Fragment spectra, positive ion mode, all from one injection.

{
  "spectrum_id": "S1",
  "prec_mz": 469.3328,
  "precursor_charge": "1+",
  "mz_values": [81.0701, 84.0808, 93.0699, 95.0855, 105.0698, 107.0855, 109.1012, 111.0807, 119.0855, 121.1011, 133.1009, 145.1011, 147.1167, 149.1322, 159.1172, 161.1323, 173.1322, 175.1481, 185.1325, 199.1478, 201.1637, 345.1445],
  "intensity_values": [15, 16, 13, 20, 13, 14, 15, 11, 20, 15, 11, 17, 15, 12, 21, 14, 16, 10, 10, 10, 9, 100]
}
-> Fragments with one fitting formula: 173.1322 C13H17+, 161.1323 C12H17+, 159.1172 C12H15+, 149.1322 C11H17+, 147.1167 C11H15+, 145.1011 C11H13+, 133.1009 C10H13+, 121.1011 C9H13+, 119.0855 C9H11+, 109.1012 C8H13+, 107.0855 C8H11+, 105.0698 C8H9+, 95.0855 C7H11+, 93.0699 C7H9+, 84.0808 C5H10N+, 81.0701 C6H9+. Commonly read as 84.0808 (lysine or pipecolate immonium), though other structures fit. Retention time: 208 s.

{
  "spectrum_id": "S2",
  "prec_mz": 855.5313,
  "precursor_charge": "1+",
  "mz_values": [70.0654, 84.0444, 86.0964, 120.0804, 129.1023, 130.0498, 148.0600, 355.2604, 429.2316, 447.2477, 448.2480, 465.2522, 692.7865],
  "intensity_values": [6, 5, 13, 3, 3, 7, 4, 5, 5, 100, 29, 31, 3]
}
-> Fragments with one fitting formula: 130.0498 C5H8NO3+, 86.0964 C5H12N+, 70.0654 C4H8N+. Retention time: 258 s.

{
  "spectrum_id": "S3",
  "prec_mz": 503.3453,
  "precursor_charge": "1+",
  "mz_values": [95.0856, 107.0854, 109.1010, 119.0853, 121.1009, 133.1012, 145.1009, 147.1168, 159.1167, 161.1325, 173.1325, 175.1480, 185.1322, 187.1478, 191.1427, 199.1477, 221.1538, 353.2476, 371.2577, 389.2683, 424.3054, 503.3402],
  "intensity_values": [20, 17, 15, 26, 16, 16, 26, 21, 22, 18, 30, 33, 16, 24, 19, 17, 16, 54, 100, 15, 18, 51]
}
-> Fragments with one fitting formula: 173.1325 C13H17+, 161.1325 C12H17+, 159.1167 C12H15+, 147.1168 C11H15+, 145.1009 C11H13+, 133.1012 C10H13+, 121.1009 C9H13+, 119.0853 C9H11+, 109.1010 C8H13+, 107.0854 C8H11+, 95.0856 C7H11+. Formula candidates: C29H47N2O5+ 0.13. Retention time: 230 s.

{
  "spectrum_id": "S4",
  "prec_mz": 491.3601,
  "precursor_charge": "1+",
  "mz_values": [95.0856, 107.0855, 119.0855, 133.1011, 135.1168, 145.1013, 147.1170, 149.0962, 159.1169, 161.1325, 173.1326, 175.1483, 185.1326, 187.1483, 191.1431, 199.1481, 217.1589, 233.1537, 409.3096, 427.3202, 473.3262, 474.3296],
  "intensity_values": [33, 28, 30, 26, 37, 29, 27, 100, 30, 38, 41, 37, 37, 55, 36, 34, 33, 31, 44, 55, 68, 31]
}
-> Fragments with one fitting formula: 173.1326 C13H17+, 161.1325 C12H17+, 159.1169 C12H15+, 147.1170 C11H15+, 145.1013 C11H13+, 135.1168 C10H15+, 133.1011 C10H13+, 119.0855 C9H11+, 107.0855 C8H11+, 95.0856 C7H11+. Retention time: 254 s.

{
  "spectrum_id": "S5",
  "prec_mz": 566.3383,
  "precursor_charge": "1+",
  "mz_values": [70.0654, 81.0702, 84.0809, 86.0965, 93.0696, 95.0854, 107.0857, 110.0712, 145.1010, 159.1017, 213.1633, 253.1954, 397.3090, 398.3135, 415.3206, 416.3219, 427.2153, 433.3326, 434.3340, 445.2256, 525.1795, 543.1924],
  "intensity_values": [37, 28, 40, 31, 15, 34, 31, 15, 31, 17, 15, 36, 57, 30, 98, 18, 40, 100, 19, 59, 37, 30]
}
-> Best ion formula, uncertain: C27H52NO9S+. Retention time: 211 s.
Fragment ions: 81.0702 C6H9+; 93.0696 C7H9+; 95.0854 C7H11+; 107.0857 C8H11+; 145.1010 C11H13+; 159.1017 C8H15O3+; 213.1633 C16H21+; 253.1954 C19H25+; 415.3206 C24H47O3S+; 433.3326 C24H49O4S+

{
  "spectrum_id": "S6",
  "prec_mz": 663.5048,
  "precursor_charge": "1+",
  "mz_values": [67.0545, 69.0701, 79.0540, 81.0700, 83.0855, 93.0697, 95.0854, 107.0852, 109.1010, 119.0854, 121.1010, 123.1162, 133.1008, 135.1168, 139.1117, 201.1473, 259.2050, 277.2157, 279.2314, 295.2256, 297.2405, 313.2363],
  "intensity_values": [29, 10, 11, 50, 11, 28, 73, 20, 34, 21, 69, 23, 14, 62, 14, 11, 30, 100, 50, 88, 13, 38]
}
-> Fragments with one fitting formula: 135.1168 C10H15+, 133.1008 C10H13+, 123.1162 C9H15+, 121.1010 C9H13+, 119.0854 C9H11+, 109.1010 C8H13+, 107.0852 C8H11+, 95.0854 C7H11+, 93.0697 C7H9+, 83.0855 C6H11+, 81.0700 C6H9+, 79.0540 C6H7+, 69.0701 C5H9+, 67.0545 C5H7+. Formula candidates: C36H71O10+ 0.46; C35H72N2O7P+ 0.08. Retention time: 275 s.

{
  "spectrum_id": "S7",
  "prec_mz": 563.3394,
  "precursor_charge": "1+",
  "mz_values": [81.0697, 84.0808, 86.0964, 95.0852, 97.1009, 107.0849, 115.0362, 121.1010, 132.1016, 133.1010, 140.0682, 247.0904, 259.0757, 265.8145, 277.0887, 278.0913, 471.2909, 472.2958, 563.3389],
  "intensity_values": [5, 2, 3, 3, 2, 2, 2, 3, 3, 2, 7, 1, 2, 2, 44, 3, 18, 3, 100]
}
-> Ion C26H52NaO11+, likely [M+Na]+ of C26H52O11; structure open. This ion alone may not settle the call. Retention time: 291 s.
Fragment ions: 81.0697 C6H9+; 95.0852 C7H11+; 107.0849 C8H11+; 115.0362 C3H8NaO3+; 121.1010 C9H13+; 277.0887 C9H18NaO8+; 471.2909 C23H44NaO8+; 563.3389 precursor

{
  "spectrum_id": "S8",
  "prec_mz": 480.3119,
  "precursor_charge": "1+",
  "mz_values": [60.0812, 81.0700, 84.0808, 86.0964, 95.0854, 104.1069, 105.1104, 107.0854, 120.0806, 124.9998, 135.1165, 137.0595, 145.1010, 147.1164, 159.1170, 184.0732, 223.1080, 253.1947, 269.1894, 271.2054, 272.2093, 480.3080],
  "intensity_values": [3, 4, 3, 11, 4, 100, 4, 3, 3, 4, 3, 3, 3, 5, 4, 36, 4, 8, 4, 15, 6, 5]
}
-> Tentatively the lipid LPC 15:1 (C23H46NO7P, [M+H]+). Retention time: 224 s.
Fragment ions: 81.0700 C6H9+; 86.0964 C5H12N+; 95.0854 C7H11+; 104.1069 C5H14NO+; 147.1164 C11H15+; 159.1170 C12H15+; 184.0732 C5H15NO4P+; 223.1080 C9H20O4P+; 253.1947 C19H25+; 480.3080 precursor

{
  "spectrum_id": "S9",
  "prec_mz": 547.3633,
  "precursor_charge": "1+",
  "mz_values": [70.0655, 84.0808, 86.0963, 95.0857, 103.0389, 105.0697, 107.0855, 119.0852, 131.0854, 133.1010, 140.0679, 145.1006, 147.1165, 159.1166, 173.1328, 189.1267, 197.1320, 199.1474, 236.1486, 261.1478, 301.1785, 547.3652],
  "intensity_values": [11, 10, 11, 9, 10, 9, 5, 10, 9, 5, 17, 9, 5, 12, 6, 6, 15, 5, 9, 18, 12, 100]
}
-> Fragments with one fitting formula: 173.1328 C13H17+, 159.1166 C12H15+, 147.1165 C11H15+, 145.1006 C11H13+, 133.1010 C10H13+, 131.0854 C10H11+, 119.0852 C9H11+, 107.0855 C8H11+, 105.0697 C8H9+, 103.0389 C4H7O3+, 95.0857 C7H11+, 86.0963 C5H12N+, 84.0808 C5H10N+, 70.0655 C4H8N+. Commonly read as 86.0963 (leucine or isoleucine immonium), 84.0808 (lysine or pipecolate immonium), 70.0655 (proline immonium), though other structures fit. Retention time: 212 s.

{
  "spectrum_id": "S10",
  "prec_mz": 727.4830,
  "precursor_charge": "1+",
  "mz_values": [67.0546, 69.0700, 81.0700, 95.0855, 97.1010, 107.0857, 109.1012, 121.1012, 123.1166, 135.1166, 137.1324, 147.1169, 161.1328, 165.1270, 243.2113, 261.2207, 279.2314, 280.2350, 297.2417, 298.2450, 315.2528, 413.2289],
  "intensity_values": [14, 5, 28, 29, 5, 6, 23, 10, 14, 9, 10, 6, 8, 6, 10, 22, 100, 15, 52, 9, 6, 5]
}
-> Fragments with one fitting formula: 161.1328 C12H17+, 147.1169 C11H15+, 137.1324 C10H17+, 135.1166 C10H15+, 123.1166 C9H15+, 121.1012 C9H13+, 109.1012 C8H13+, 107.0857 C8H11+, 97.1010 C7H13+, 95.0855 C7H11+, 81.0700 C6H9+, 69.0700 C5H9+, 67.0546 C5H7+. Retention time: 258 s.

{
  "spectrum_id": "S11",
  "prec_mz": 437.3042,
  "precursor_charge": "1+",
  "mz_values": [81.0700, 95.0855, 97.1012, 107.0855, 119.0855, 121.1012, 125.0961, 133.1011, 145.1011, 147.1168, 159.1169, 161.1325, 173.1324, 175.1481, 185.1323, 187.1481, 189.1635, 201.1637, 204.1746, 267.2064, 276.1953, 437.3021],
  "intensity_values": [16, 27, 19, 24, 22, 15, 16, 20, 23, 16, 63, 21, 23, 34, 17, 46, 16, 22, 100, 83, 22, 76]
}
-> Fragments with one fitting formula: 173.1324 C13H17+, 161.1325 C12H17+, 159.1169 C12H15+, 147.1168 C11H15+, 145.1011 C11H13+, 133.1011 C10H13+, 121.1012 C9H13+, 119.0855 C9H11+, 107.0855 C8H11+, 97.1012 C7H13+, 95.0855 C7H11+, 81.0700 C6H9+. Retention time: 255 s.

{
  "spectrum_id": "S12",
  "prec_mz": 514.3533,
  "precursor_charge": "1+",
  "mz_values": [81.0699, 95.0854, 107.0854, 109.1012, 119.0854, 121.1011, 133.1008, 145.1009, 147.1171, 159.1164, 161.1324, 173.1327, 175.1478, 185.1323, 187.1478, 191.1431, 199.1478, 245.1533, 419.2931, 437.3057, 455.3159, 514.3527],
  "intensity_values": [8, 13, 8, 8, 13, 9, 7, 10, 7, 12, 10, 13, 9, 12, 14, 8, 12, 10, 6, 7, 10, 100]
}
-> Best ion formula, uncertain: C28H52NO5S+. This scan alone may not settle the call. Retention time: 263 s.
Fragment ions: 81.0699 C6H9+; 95.0854 C7H11+; 107.0854 C8H11+; 109.1012 C8H13+; 119.0854 C9H11+; 121.1011 C9H13+; 133.1008 C10H13+; 145.1009 C11H13+; 147.1171 C11H15+; 159.1164 C12H15+; 161.1324 C12H17+; 173.1327 C13H17+; 175.1478 C13H19+; 185.1323 C14H17+; 187.1478 C14H19+; 191.1431 C13H19O+; 199.1478 C15H19+; 245.1533 C16H21O2+; 437.3057 C26H45O3S+; 455.3159 C26H47O4S+; 514.3527 precursor

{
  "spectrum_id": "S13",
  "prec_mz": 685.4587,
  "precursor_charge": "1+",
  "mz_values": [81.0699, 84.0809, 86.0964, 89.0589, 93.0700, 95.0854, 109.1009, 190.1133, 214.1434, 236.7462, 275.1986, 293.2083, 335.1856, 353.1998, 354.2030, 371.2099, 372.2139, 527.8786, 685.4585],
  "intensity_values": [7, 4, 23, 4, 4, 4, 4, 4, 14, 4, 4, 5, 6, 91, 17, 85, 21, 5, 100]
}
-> Fragments with one fitting formula: 86.0964 C5H12N+, 81.0699 C6H9+. Commonly read as 86.0964 (leucine or isoleucine immonium), though other structures fit. Retention time: 295 s.

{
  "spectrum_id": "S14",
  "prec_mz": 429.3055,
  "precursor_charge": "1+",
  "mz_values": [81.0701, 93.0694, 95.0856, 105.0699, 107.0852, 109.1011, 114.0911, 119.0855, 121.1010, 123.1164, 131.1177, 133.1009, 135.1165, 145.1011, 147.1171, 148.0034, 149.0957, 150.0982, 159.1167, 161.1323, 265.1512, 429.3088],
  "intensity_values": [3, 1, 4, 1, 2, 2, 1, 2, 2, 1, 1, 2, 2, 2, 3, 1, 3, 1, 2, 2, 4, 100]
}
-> Fragments with one fitting formula: 161.1323 C12H17+, 159.1167 C12H15+, 147.1171 C11H15+, 145.1011 C11H13+, 135.1165 C10H15+, 133.1009 C10H13+, 123.1164 C9H15+, 121.1010 C9H13+, 119.0855 C9H11+, 109.1011 C8H13+, 107.0852 C8H11+, 105.0699 C8H9+, 95.0856 C7H11+, 93.0694 C7H9+, 81.0701 C6H9+. Formula candidates: C21H41N4O5+ 0.12. Retention time: 292 s.

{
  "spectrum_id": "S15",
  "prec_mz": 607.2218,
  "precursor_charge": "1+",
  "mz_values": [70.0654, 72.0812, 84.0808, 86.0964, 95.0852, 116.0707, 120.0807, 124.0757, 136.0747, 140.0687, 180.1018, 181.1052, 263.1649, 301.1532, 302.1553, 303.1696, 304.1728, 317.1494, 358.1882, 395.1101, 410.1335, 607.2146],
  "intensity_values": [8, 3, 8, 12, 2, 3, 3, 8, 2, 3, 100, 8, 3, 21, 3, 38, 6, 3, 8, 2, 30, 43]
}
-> Fragments with one fitting formula: 86.0964 C5H12N+, 84.0808 C5H10N+, 70.0654 C4H8N+. Retention time: 211 s.

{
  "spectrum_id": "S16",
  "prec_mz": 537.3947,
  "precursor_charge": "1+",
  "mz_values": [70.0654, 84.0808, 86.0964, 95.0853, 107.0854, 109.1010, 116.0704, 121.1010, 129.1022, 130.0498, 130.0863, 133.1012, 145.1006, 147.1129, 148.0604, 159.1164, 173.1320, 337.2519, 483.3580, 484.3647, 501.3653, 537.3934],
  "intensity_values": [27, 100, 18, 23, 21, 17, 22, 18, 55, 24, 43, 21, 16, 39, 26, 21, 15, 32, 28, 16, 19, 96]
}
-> Fragments with one fitting formula: 173.1320 C13H17+, 159.1164 C12H15+, 145.1006 C11H13+, 133.1012 C10H13+, 130.0498 C5H8NO3+, 121.1010 C9H13+, 116.0704 C5H10NO2+, 109.1010 C8H13+, 107.0854 C8H11+, 95.0853 C7H11+, 86.0964 C5H12N+, 84.0808 C5H10N+, 70.0654 C4H8N+. Commonly read as 86.0964 (leucine or isoleucine immonium), 84.0808 (lysine or pipecolate immonium), 70.0654 (proline immonium), though other structures fit. Retention time: 206 s.

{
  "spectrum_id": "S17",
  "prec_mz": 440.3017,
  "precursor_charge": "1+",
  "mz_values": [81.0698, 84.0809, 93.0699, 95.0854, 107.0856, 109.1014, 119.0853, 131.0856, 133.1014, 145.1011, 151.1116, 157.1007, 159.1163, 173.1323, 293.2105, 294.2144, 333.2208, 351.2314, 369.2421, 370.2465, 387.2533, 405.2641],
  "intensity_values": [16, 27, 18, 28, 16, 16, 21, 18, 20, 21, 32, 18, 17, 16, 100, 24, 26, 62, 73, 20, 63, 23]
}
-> The ion is C24H42NO6+. Likely class: Steroids and steroid derivatives. This scan alone may not settle the call. Retention time: 208 s.
Fragment ions: 81.0698 C6H9+; 93.0699 C7H9+; 95.0854 C7H11+; 107.0856 C8H11+; 109.1014 C8H13+; 119.0853 C9H11+; 131.0856 C10H11+; 133.1014 C10H13+; 145.1011 C11H13+; 151.1116 C10H15O+; 157.1007 C12H13+; 159.1163 C12H15+; 173.1323 C13H17+; 293.2105 C18H29O3+; 351.2314 C24H31O2+; 369.2421 C24H33O3+; 387.2533 C24H35O4+; 405.2641 C24H37O5+

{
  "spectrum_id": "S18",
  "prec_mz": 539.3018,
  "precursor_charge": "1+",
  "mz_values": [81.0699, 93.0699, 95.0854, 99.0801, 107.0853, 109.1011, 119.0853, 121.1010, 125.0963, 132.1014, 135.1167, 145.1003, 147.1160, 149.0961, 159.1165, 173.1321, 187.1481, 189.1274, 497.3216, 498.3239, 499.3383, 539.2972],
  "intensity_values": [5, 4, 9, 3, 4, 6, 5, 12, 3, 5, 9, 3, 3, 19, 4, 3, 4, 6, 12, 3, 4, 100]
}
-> Fragments with one fitting formula: 173.1321 C13H17+, 159.1165 C12H15+, 135.1167 C10H15+, 121.1010 C9H13+, 119.0853 C9H11+, 109.1011 C8H13+, 107.0853 C8H11+, 95.0854 C7H11+, 93.0699 C7H9+, 81.0699 C6H9+. Retention time: 261 s.

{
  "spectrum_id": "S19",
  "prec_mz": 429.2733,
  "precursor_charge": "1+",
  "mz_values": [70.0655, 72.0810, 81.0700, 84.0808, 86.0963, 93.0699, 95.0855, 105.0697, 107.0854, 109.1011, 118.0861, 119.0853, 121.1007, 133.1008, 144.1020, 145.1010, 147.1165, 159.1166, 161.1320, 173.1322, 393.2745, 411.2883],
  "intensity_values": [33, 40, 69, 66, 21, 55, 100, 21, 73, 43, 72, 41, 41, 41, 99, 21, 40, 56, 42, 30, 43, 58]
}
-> Fragments with one fitting formula: 173.1322 C13H17+, 161.1320 C12H17+, 159.1166 C12H15+, 147.1165 C11H15+, 145.1010 C11H13+, 133.1008 C10H13+, 121.1007 C9H13+, 119.0853 C9H11+, 118.0861 C5H12NO2+, 109.1011 C8H13+, 107.0854 C8H11+, 105.0697 C8H9+, 95.0855 C7H11+, 93.0699 C7H9+, 86.0963 C5H12N+, 84.0808 C5H10N+, 81.0700 C6H9+, 72.0810 C4H10N+, 70.0655 C4H8N+. Commonly read as 86.0963 (leucine or isoleucine immonium), 84.0808 (lysine or pipecolate immonium), 70.0655 (proline immonium), though other structures fit. Formula candidates: C25H37N2O4+ 0.19. Retention time: 219 s.

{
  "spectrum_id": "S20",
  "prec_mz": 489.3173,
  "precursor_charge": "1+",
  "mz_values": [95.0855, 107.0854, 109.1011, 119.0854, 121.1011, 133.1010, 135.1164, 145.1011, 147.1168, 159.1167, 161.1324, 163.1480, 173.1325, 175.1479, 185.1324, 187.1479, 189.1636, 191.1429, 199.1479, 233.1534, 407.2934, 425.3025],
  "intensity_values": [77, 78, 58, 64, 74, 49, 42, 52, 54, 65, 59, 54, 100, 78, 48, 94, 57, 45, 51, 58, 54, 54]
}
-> Ion C29H45O6+, likely [M+H]+ of C29H44O6; structure open. Retention time: 270 s.
Candidates for C29H44O6 [M+H]+, with the chance of each: CC1(C)CCC2(C(=O)O)CCC3=C(CCC4C3(C)CCC3C4(C)CC(O)C(O)C3(C)C(=O)O)C2C1, p=0.16; not listed, p=0.84
Fragment ions: 95.0855 C7H11+; 107.0854 C8H11+; 109.1011 C8H13+; 119.0854 C9H11+; 121.1011 C9H13+; 133.1010 C10H13+; 135.1164 C10H15+; 145.1011 C11H13+; 147.1168 C11H15+; 159.1167 C12H15+; 161.1324 C12H17+; 163.1480 C12H19+; 173.1325 C13H17+; 175.1479 C13H19+; 185.1324 C14H17+; 187.1479 C14H19+; 189.1636 C14H21+; 191.1429 C13H19O+; 199.1479 C15H19+; 233.1534 C15H21O2+; 407.2934 C28H39O2+; 425.3025 C28H41O3+

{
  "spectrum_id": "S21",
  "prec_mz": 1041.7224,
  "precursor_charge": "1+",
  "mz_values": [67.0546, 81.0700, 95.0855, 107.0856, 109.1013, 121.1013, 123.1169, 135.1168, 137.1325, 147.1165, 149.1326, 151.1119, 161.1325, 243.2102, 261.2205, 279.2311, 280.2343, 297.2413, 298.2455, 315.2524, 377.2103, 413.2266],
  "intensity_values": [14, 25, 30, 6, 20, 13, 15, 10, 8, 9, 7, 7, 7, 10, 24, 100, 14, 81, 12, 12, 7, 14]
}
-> Fragments with one fitting formula: 161.1325 C12H17+, 149.1326 C11H17+, 147.1165 C11H15+, 137.1325 C10H17+, 135.1168 C10H15+, 123.1169 C9H15+, 121.1013 C9H13+, 109.1013 C8H13+, 107.0856 C8H11+, 95.0855 C7H11+, 81.0700 C6H9+, 67.0546 C5H7+. Retention time: 294 s.

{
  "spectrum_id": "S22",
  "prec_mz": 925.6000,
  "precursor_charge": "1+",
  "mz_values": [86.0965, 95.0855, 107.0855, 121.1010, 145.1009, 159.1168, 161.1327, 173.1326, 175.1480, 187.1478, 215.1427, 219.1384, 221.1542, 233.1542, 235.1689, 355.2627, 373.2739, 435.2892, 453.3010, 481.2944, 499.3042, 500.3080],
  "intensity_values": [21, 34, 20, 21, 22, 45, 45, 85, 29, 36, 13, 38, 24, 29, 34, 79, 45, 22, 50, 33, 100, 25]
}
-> Fragments with one fitting formula: 173.1326 C13H17+, 161.1327 C12H17+, 159.1168 C12H15+, 145.1009 C11H13+, 121.1010 C9H13+, 107.0855 C8H11+, 95.0855 C7H11+, 86.0965 C5H12N+. Commonly read as 86.0965 (leucine or isoleucine immonium), though other structures fit. Retention time: 246 s.

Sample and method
Organism or sample type: Mus musculus
MS platform: Q Exactive
Study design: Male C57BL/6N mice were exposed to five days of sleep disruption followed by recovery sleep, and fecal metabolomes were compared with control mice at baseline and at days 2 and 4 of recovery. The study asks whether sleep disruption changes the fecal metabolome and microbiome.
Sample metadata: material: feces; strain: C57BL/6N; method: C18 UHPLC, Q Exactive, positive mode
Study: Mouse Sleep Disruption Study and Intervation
Tags: Sleep Disruption
Accession: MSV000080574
